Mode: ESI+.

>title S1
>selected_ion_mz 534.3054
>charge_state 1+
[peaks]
111.0792 ; intensité 5 <C7H11O+>
133.1009 ; intensité 19 <C10H13+>
135.1163 ; intensité 6 <C10H15+>
147.0794 ; intensité 5 <C10H11O+>
149.0960 ; intensité 5 <C10H13O+>
167.1168 ; intensité 6
171.1009 ; intensité 7 <C9H15O3+>
181.1327 ; intensité 10
195.1125 ; intensité 15
209.1282 ; intensité 27
290.2682 ; intensité 100 <C16H36NO3+>
308.1961 ; intensité 30 <C18H28O4+•>
322.2113 ; intensité 28 <C19H30O4+•>
334.2047 ; intensité 63
344.1931 ; intensité 4
352.2166 ; intensité 8
446.3112 ; intensité 4
448.2683 ; intensité 4 <C25H38NO6+ (loss of C4H6O2)>
464.3214 ; intensité 4
498.3423 ; intensité 7
507.1075 ; intensité 32
516.3552 ; intensité 36
-> Best ion formula, uncertain: C29H44NO8+. This spectrum alone may not be enough to confirm it. Retention time: 5.8 min.

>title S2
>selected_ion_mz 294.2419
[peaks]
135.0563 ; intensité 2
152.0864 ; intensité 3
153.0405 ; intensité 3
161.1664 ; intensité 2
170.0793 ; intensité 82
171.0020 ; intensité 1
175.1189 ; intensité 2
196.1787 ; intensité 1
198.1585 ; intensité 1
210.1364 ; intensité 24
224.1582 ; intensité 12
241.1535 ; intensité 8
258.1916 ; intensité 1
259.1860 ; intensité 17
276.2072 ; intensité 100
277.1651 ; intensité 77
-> Ion formula C18H32NO2+; adduct and structure open. A better scan would help confirm this. Some main peaks are unassigned, so the spectrum may be mixed. Retention time: 5.8 min.

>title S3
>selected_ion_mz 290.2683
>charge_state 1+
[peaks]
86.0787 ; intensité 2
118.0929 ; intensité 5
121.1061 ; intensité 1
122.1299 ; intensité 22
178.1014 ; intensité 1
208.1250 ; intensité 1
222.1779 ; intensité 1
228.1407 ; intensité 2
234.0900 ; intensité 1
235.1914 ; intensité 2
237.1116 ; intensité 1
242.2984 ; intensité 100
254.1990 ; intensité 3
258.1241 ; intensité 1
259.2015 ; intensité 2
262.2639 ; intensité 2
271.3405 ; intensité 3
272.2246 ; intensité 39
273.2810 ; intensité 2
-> Best ion formula, uncertain: C16H36NO3+. A better scan would help confirm this. Some main peaks are unassigned, so the spectrum may be mixed. Retention time: 5.8 min.

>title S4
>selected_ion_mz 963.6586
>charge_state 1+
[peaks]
482.4388 ; intensité 2
553.4749 ; intensité 6
595.5038 ; intensité 3
624.4690 ; intensité 8
637.6417 ; intensité 2
666.4828 ; intensité 13
708.5571 ; intensité 7
737.5385 ; intensité 20
750.6113 ; intensité 3
779.5751 ; intensité 23
805.6937 ; intensité 7
821.6619 ; intensité 13
822.5563 ; intensité 3
832.6517 ; intensité 3
847.6066 ; intensité 3
850.6116 ; intensité 100
851.5903 ; intensité 5 <C43H79N8O9+>
892.6840 ; intensité 25
918.6432 ; intensité 20
935.6674 ; intensité 28 <C47H87N10O9+ (loss of CO)>
945.6768 ; intensité 56
946.6319 ; intensité 5 <C48H84N9O10+ (loss of NH3)>
-> Likely formula C24H43N5O5 ([2M+H]+, ion C48H87N10O10+). Another ion of the same compound would help confirm this. Retention time: 5.8 min.

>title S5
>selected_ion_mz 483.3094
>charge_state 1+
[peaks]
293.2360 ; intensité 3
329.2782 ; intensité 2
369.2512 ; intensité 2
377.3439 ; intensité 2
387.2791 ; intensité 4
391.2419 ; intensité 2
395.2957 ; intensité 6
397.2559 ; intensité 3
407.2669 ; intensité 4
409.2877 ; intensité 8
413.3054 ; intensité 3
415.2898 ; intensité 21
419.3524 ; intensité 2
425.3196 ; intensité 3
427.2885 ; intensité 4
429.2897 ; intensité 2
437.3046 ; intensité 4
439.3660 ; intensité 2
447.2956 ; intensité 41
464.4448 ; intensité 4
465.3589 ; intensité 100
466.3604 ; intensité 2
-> Ion formula C30H43O5+; adduct and structure open. A better scan would help confirm this. Some main peaks are unassigned, so the spectrum may be mixed. Retention time: 5.8 min.

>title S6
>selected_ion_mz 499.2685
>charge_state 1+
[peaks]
91.0538 ; intensité 8 <C7H7+>
105.0694 ; intensité 3
107.0850 ; intensité 1
109.0644 ; intensité 1
111.0802 ; intensité 4
119.0852 ; intensité 14 <C9H11+>
123.0800 ; intensité 2
133.1009 ; intensité 100 <C10H13+>
147.0802 ; intensité 100 <C10H11O+>
153.0908 ; intensité 6 <C9H13O2+>
165.0909 ; intensité 3
171.1009 ; intensité 2
237.0755 ; intensité 1
275.1273 ; intensité 2
291.1209 ; intensité 1
343.1890 ; intensité 1
355.1888 ; intensité 1
395.2180 ; intensité 1
411.2523 ; intensité 2
413.2303 ; intensité 2
463.2760 ; intensité 2
481.2862 ; intensité 3
-> Best ion formula, uncertain: C29H39O7+. Retention time: 5.8 min.

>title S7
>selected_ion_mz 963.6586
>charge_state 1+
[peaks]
227.1752 ; intensité 32 <C12H23N2O2+>
256.1653 ; intensité 44 <C12H22N3O3+>
298.2120 ; intensité 100 <C15H28N3O3+>
327.2021 ; intensité 53
366.2742 ; intensité 36 <C20H36N3O3+>
369.2488 ; intensité 73
395.2642 ; intensité 33
411.2958 ; intensité 72
412.2909 ; intensité 32
437.3116 ; intensité 49
440.2859 ; intensité 87
479.3589 ; intensité 32
482.3329 ; intensité 63
508.3494 ; intensité 45
524.3799 ; intensité 32
525.3755 ; intensité 33
550.3958 ; intensité 34
553.3707 ; intensité 89
595.4171 ; intensité 33
624.4069 ; intensité 54
666.4542 ; intensité 56
737.4907 ; intensité 47
-> Likely formula C24H43N5O5 ([2M+H]+, ion C48H87N10O10+). Another ion of the same compound would help confirm this. Retention time: 5.8 min.

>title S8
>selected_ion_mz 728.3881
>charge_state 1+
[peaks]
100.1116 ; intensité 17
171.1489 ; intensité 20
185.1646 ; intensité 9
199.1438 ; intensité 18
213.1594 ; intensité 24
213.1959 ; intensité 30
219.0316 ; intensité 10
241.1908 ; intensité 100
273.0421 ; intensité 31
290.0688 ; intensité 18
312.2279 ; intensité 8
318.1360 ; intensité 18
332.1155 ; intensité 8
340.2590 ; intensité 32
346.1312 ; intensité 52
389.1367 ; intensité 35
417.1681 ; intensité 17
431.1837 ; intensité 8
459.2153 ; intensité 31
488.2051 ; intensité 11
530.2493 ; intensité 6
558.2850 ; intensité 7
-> Low-mass fragments fit 171.1489 C9H19N2O+, 100.1116 C6H14N+. Retention time: 5.7 min.

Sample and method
Source given for the study: soil microbial community
Instrument: LTQ Orbitrap Velos Pro
Study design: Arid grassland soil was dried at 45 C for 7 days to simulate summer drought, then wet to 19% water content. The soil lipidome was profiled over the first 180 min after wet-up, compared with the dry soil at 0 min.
Material: arid grassland soil
Method: LC-MS/MS positive mode, reversed-phase lipidomics
Treatment: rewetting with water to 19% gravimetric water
Time: 90 min after wet-up
Project: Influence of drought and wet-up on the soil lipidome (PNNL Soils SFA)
